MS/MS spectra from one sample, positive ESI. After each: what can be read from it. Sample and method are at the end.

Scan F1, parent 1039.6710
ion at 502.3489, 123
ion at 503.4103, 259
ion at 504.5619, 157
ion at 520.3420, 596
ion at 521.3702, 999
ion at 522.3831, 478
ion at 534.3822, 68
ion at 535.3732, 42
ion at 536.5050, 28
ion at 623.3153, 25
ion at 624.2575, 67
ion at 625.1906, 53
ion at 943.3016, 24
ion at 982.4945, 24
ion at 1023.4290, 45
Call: Composition C52H101N2O14P2+; not identified further. This ion alone may not settle the call. Some main peaks are unassigned, so the spectrum may be mixed. tR 81.8 min. Energy setting: 35.

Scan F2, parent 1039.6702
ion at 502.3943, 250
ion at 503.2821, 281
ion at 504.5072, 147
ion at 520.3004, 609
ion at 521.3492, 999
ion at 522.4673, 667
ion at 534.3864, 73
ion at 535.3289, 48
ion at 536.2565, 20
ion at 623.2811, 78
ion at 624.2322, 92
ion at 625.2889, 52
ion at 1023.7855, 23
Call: Ion formula probably C52H101N2O14P2+. This ion alone may not settle the call. Some main peaks are unassigned, so the spectrum may be mixed. tR 81.9 min. Energy setting: 35.

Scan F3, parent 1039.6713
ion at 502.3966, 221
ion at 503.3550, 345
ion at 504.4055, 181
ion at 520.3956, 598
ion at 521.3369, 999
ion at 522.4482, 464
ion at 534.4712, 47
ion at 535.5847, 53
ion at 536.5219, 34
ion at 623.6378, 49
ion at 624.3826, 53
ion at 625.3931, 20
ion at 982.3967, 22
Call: Composition C52H101N2O14P2+; not identified further. This ion alone may not settle the call. Some main peaks are unassigned, so the spectrum may be mixed. tR 81.9 min. Energy setting: 35.

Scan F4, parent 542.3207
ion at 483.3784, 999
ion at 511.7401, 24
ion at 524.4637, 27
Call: Composition C26H50NNaO7P+; not identified further. This ion alone may not settle the call. Some main peaks are unassigned, so the spectrum may be mixed. tR 81.9 min. Energy setting: 35.

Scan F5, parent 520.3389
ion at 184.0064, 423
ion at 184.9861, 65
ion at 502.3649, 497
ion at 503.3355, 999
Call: A weak lead: LPC 18:2, C26H50NO7P, [M+H]+. A better scan would help confirm this. tR 82.0 min. Energy setting: 35.

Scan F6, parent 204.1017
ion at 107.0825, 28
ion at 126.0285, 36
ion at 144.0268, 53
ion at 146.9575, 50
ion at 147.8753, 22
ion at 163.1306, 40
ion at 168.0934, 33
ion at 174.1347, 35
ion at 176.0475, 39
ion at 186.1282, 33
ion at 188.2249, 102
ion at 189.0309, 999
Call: Composition C12H14NO2+; not identified further. A better scan would help confirm this. Some main peaks are unassigned, so the spectrum may be mixed. tR 82.0 min. Energy setting: 35.

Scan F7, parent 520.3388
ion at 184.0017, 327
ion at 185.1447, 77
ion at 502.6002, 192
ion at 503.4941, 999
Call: Composition C26H51NO7P+; not identified further. A better scan would help confirm this. Some main peaks are unassigned, so the spectrum may be mixed. tR 82.0 min. Energy setting: 35.

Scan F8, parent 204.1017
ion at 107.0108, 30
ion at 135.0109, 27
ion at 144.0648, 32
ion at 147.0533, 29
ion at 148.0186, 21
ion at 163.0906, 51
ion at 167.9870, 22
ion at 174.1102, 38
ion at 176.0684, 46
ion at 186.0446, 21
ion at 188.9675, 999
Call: Composition C12H14NO2+; not identified further. A better scan would help confirm this. Some main peaks are unassigned, so the spectrum may be mixed. tR 82.0 min. Energy setting: 35.

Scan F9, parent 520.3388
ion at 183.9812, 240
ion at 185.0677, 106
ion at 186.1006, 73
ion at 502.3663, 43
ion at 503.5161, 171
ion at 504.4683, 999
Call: Composition C26H51NO7P+; not identified further. A better scan would help confirm this. Some main peaks are unassigned, so the spectrum may be mixed. tR 82.0 min. Energy setting: 35.

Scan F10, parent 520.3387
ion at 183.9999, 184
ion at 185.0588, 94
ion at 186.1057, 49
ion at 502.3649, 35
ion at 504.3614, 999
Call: Ion formula probably C26H51NO7P+. Some main peaks are unassigned, so the spectrum may be mixed. tR 82.0 min. Energy setting: 35.

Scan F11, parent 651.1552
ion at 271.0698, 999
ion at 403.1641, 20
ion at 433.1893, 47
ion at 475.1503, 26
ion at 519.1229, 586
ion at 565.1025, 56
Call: Composition C29H31O17+; not identified further. A better scan would help confirm this. Some main peaks are unassigned, so the spectrum may be mixed. tR 82.1 min. Energy setting: 35.

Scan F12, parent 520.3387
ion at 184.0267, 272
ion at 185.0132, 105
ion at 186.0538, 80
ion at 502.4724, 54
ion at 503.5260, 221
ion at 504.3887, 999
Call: Composition C26H51NO7P+; not identified further. A better scan would help confirm this. Some main peaks are unassigned, so the spectrum may be mixed. tR 82.1 min. Energy setting: 35.

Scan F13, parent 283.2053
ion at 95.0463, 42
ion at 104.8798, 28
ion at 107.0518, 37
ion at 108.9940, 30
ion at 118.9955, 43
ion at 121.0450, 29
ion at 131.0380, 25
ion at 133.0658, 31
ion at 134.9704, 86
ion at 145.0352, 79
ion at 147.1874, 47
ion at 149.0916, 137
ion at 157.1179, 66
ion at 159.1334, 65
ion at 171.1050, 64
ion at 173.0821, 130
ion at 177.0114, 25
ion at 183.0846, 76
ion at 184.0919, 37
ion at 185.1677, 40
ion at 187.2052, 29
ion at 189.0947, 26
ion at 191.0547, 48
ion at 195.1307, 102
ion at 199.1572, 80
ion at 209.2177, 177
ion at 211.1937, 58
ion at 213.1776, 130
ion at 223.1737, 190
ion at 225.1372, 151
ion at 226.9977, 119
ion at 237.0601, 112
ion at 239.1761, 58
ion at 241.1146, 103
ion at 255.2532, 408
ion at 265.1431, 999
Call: No formula scored well. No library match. tR 82.1 min. Energy setting: 35.

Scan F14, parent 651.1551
ion at 271.0604, 999 = C15H11O5+
ion at 433.1456, 54
ion at 475.3085, 21
ion at 519.1140, 625 = C24H23O13+ loss of C5H8O4
ion at 565.0752, 47
Call: C29H31O17+; most likely C29H30O17 as [M+H]+. No structure assigned. tR 82.1 min. Energy setting: 35.

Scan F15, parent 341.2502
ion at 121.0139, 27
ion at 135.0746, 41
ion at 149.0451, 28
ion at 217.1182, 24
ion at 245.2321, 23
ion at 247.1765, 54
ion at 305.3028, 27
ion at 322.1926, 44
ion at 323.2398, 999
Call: Neutral losses: H2O to 323.2398. Candidate ion formulas, none certain: C20H37O2S+ 0.20. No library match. tR 82.1 min. Energy setting: 35.

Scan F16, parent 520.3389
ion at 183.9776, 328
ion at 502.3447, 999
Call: Ion formula probably C26H51NO7P+. A better scan would help confirm this. Some main peaks are unassigned, so the spectrum may be mixed. tR 82.3 min. Energy setting: 35.

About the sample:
Listed for the study as a whole: Petroselinum crispum, blank sample
Instrument: LTQ-FT (Thermo Fisher Scientific)
Sample metadata: tissue: shoot; cultivar: Paramount; treatment: greenhouse grown, 34S labeled; organism: Petroselinum crispum
Data set: LC-MS analysis of parsley
Repository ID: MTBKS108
